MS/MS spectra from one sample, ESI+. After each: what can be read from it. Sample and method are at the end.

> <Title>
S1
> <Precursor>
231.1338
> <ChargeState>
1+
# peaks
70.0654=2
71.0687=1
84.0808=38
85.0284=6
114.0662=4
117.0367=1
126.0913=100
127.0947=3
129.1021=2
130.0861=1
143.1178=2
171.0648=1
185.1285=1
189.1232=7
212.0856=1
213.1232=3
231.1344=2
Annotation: Likely N,N'-Diacetyl-lysine, CC(=O)NCCCCC(NC(C)=O)C(=O)O (C10H18N2O4, [M+H]+). Class: Carboxylic acids and derivatives. Confidence 0.77. Retention time: 30 s.
Structure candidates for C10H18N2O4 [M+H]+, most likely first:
N,N'-Diacetyl-lysine, CC(=O)NCCCCC(NC(C)=O)C(=O)O, p=0.77
other, p=0.23

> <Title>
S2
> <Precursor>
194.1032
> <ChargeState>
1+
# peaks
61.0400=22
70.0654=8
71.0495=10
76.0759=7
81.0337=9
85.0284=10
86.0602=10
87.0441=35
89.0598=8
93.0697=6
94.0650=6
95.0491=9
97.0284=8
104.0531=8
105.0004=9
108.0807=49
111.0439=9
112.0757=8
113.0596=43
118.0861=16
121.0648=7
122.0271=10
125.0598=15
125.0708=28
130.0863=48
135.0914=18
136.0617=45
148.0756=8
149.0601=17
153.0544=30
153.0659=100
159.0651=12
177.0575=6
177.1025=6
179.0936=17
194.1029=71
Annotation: Neutral losses: H2O + NH3 to 159.0651. Ion formula C8H12N5O+; adduct and structure open. A better scan would help confirm this. Retention time: 24 s.

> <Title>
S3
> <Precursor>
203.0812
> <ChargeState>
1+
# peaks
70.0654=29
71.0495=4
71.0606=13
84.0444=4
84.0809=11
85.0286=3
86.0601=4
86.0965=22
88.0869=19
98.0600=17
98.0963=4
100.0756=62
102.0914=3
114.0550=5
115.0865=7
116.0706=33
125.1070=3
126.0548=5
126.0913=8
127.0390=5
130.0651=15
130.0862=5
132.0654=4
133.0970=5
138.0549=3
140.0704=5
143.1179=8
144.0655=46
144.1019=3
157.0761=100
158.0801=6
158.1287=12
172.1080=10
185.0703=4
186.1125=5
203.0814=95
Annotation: Neutral losses: CH2O2 to 157.0761. Ion formula C11H11N2O2+; adduct and structure open. Retention time: 25 s.

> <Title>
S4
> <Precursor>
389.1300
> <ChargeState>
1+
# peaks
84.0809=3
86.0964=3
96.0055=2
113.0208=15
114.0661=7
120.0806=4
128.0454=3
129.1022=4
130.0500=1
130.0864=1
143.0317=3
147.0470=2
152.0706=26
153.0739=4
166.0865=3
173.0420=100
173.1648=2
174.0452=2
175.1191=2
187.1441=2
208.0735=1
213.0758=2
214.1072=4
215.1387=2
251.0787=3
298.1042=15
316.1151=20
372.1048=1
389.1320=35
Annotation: Tentatively O=C(O)C1Cc2c([nH]c3ccccc23)C(C(O)C(O)C(O)C(O)CO)N1 or a related isomer (C17H22N2O7, [M+Na]+). Confidence 0.51. Retention time: 27 s.
Structure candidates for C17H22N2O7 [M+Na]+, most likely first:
O=C(O)C1Cc2c([nH]c3ccccc23)C(C(O)C(O)C(O)C(O)CO)N1, p=0.38
Tryptophan 2-C-mannoside, NC(Cc1c(C2OC(CO)C(O)C(O)C2O)[nH]c2ccccc12)C(=O)O, p=0.10
other, p=0.52

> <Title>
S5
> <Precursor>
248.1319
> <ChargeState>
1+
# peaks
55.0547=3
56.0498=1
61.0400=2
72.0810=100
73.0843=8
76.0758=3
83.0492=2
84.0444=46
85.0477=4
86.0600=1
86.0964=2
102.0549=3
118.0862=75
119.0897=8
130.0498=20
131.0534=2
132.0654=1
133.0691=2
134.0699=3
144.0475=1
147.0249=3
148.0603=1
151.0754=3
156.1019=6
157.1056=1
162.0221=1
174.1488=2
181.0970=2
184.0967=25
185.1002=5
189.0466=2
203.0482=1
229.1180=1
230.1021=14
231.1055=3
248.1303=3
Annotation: [M+H]+ of C10H18N2O5; best candidate, uncertain: gamma-glutamylvaline, CC(C)C(NC(=O)CCC(N)C(=O)O)C(=O)O. Class: Carboxylic acids and derivatives. The selected precursor is its M+1 isotope peak. Confidence 0.65. Retention time: 27 s.

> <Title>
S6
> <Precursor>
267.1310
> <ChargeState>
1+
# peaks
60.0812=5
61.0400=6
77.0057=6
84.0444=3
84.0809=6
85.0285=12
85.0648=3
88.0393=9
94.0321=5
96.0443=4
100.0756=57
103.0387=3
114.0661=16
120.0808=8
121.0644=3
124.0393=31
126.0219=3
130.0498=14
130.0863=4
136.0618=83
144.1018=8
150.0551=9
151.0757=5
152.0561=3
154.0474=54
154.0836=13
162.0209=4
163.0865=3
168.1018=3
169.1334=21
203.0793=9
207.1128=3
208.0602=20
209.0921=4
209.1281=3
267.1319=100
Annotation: Likely formula C11H20N2O4 ([M+Na]+, ion C11H20N2NaO4+). Class: Carboxylic acids and derivatives. Confidence 0.93. Retention time: 26 s.

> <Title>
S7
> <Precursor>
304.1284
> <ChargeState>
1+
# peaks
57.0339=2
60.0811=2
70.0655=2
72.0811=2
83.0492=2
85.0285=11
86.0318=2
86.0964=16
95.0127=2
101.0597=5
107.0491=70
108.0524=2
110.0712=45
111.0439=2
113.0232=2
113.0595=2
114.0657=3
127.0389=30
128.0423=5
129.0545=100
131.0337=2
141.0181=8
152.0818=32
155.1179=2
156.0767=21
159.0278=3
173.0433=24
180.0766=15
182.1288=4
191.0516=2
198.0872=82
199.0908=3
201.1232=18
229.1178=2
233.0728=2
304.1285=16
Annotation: By mass alone: 152.0818 C7H10N3O+, 129.0545 C6H9O3+, 127.0389 C6H7O3+, 110.0712 C5H8N3+, 107.0491 C7H7O+. Formula candidates: C15H18N3O4+ (score 0.54, explains 95%). Top candidate: [M+H]+ of C15H17N3O4. Retention time: 30 s.

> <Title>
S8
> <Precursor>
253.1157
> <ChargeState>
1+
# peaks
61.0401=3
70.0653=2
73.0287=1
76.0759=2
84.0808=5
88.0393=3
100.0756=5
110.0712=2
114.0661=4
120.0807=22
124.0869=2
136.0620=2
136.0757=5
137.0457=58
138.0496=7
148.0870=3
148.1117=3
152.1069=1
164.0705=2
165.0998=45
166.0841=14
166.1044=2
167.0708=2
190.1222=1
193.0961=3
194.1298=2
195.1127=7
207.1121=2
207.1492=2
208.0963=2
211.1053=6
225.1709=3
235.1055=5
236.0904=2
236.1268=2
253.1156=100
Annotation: Neutral losses: C2H2O to 211.1053. Likely formula C10H18N2O4 ([M+Na]+, ion C10H18N2NaO4+). Confidence 0.79. Retention time: 30 s.
Structure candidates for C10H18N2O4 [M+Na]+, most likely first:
N,N'-Diacetyl-lysine, CC(=O)NCCCCC(NC(C)=O)C(=O)O, p=0.49
other, p=0.51

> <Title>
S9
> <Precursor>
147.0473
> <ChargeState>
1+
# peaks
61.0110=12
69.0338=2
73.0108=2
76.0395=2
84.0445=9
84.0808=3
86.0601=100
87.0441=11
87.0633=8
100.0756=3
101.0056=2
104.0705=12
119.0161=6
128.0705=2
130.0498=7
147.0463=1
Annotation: Ion formula C6H11O2S+; adduct and structure open. This ion alone may not settle the call. Much of the strong signal is not assigned to this ion. Retention time: 27 s.

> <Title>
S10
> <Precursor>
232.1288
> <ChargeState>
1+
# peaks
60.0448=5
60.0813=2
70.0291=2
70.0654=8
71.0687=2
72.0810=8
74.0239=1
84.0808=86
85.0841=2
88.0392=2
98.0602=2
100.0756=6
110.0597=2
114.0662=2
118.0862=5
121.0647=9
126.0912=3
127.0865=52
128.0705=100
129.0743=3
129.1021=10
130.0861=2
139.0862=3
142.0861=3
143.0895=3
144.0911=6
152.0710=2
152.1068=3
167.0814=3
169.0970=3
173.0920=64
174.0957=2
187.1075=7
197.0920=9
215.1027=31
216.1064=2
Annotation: Neutral losses: NH3 to 215.1027. [M+H]+ of C9H17N3O4; best candidate, uncertain: N-acetylhomocitrulline, CC(=O)NC(CCCCNC(N)=O)C(=O)O. Class: Carboxylic acids and derivatives. Confidence 0.58. Retention time: 24 s.
Structure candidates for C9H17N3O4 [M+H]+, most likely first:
N-acetylhomocitrulline, CC(=O)NC(CCCCNC(N)=O)C(=O)O, p=0.58
6-acetamido-2-(carbamoylamino)hexanoic acid, CC(=O)NCCCCC(NC(N)=O)C(=O)O, p=0.04
other, p=0.38

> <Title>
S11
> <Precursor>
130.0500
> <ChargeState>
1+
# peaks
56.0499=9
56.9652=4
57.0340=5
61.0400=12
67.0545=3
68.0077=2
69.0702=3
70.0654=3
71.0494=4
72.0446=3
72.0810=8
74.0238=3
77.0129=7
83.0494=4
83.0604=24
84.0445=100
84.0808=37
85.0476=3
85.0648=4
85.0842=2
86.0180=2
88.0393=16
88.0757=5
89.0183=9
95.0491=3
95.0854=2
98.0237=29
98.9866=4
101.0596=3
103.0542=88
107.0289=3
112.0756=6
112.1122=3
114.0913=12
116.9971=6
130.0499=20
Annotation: Neutral losses: CH4O to 98.0237, C2H2O to 88.0393, CH2O2 to 84.0445. Likely formula C5H7NO3 ([M+H]+, ion C5H8NO3+). Retention time: 29 s.

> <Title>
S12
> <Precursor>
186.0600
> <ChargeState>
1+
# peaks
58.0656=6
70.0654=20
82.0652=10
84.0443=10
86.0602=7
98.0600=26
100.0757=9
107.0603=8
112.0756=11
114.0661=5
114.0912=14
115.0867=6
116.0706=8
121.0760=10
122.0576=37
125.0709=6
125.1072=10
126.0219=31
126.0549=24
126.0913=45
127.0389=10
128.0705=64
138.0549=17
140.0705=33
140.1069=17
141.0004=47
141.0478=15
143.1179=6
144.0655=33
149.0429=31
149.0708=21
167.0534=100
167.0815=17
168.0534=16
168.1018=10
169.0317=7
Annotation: By mass alone: 140.0705 C7H10NO2+, 128.0705 C6H10NO2+, 126.0913 C7H12NO+, 126.0549 C6H8NO2+, 98.0600 C5H8NO+. Retention time: 23 s.

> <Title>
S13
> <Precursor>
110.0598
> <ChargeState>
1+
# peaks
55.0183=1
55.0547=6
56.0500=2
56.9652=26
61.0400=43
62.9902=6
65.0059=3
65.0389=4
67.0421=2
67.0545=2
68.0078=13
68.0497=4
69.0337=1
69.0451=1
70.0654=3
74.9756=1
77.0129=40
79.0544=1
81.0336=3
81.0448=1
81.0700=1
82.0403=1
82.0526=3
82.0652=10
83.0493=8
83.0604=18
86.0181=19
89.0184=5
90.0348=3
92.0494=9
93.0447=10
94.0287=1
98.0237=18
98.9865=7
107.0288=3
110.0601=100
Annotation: Neutral losses: H2O to 92.0494, HCN to 83.0493, CO to 82.0652. Ion formula probably C6H8NO+. Much of the strong signal is not assigned to this ion. Retention time: 27 s.

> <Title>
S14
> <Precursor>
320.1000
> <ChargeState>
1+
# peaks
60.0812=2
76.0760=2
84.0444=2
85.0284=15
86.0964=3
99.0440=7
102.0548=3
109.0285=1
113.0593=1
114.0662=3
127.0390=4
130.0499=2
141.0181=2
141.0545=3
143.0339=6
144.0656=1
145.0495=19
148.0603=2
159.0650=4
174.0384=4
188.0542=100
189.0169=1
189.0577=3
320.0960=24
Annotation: By mass alone: 99.0440 C5H7O2+, 85.0284 C4H5O2+. Retention time: 26 s.

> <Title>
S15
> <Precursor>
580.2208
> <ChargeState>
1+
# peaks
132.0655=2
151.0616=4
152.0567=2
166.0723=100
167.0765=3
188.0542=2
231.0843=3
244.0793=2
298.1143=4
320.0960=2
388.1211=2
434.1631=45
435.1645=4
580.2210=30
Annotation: Neutral losses: C6H10O4 to 434.1631. Ion formula C22H39NNaO15+; adduct and structure open. This ion alone may not settle the call. Retention time: 26 s.

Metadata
Sample origin: Homo sapiens
Mass spectrometer: Q Exactive
Preparation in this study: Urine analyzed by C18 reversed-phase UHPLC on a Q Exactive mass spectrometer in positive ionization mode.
Study design: Urine metabolomics of children and adolescents comparing healthy participants with those with type 1 diabetes. Untargeted LC-MS/MS profiling of urine samples, with solvent blanks, washes and standard mixes as controls.
Method: C18 RP-UHPLC positive mode, Q Exactive
Material: urine
Clinical group: healthy
Project: SEED Grants - - Urine
MassIVE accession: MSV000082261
